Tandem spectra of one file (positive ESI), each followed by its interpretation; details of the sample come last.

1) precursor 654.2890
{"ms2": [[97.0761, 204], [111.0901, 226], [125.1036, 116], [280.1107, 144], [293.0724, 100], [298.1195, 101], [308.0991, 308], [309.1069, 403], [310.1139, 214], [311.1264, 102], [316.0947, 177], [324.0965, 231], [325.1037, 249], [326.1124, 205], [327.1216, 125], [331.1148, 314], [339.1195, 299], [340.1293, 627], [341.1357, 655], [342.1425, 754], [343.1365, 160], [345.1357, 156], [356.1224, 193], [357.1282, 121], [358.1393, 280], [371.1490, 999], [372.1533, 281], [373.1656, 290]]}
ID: Ion formula probably C36H40N5O7+. Eluted at 1873 s.

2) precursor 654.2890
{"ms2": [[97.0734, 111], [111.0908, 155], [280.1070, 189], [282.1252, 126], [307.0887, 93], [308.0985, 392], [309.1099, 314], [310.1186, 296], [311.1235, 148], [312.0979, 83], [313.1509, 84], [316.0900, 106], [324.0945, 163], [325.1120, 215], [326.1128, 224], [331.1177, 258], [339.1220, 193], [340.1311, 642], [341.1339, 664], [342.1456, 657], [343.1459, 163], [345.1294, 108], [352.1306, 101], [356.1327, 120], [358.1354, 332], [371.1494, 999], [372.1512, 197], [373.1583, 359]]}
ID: Fragments: 373.1583 C28H21O+, 341.1339 C15H21N2O7+, 340.1311 C23H18NO2+, 308.0985 C12H14N5O5+. Ion formula probably C36H40N5O7+. Eluted at 1877 s.

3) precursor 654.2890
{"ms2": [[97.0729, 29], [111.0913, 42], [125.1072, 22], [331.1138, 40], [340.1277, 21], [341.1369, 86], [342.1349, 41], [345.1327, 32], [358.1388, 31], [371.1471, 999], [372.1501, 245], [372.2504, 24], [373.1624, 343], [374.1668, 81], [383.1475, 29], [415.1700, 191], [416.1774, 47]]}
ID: Assigned ions: 415.1700 C23H27O7+, 373.1624 C21H25O6+, 371.1471 C21H23O6+, 341.1369 C20H21O5+. Ion formula probably C35H44NO11+. Eluted at 1874 s.

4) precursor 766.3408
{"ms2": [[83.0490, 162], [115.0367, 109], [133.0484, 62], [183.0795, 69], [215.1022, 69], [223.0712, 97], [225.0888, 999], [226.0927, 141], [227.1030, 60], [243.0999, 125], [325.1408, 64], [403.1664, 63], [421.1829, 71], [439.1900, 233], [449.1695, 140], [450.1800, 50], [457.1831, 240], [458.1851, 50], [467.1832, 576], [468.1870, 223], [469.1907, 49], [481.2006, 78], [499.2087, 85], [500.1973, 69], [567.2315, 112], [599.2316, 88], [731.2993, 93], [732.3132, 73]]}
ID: The ion is C41H52NO13+. Class: Prenol lipids. A better scan would help confirm this. Eluted at 1885 s.

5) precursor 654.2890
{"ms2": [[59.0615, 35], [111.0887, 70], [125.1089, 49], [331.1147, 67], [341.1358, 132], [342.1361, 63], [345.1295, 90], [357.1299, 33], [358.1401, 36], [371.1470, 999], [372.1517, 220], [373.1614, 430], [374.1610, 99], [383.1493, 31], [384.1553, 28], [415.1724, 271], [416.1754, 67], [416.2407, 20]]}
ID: Ion formula probably C35H44NO11+. Eluted at 1876 s.

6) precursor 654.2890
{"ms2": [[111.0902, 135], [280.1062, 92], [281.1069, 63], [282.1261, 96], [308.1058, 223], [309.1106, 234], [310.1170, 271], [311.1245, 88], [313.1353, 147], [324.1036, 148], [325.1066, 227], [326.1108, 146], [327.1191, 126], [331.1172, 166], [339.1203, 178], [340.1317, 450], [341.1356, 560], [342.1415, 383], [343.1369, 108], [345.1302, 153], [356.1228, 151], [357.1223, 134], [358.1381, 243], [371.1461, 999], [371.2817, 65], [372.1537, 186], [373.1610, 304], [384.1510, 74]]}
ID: Ion formula probably C36H40N5O7+. Eluted at 1875 s.

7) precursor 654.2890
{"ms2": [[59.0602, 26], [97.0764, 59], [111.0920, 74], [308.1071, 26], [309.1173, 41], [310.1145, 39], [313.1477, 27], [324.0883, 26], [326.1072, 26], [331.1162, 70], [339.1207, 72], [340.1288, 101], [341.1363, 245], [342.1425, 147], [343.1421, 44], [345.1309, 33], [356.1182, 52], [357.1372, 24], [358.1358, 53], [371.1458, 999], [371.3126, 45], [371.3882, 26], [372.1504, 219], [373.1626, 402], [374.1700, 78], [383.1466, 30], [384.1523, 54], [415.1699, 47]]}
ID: Ion formula probably C35H44NO11+. Eluted at 1876 s.

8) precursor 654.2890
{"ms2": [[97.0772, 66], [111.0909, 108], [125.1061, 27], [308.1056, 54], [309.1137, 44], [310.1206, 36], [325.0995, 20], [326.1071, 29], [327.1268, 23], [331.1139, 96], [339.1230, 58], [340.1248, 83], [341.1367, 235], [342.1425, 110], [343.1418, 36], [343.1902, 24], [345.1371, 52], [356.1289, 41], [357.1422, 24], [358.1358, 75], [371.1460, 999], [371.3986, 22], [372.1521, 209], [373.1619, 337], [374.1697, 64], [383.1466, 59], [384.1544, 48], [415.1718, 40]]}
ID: Ion formula probably C35H44NO11+. Eluted at 1875 s.

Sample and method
Organism or sample type: Sarcandra hainanensis
MS platform: 6520B Q-TOF LC/MS
Material: plant extract
Data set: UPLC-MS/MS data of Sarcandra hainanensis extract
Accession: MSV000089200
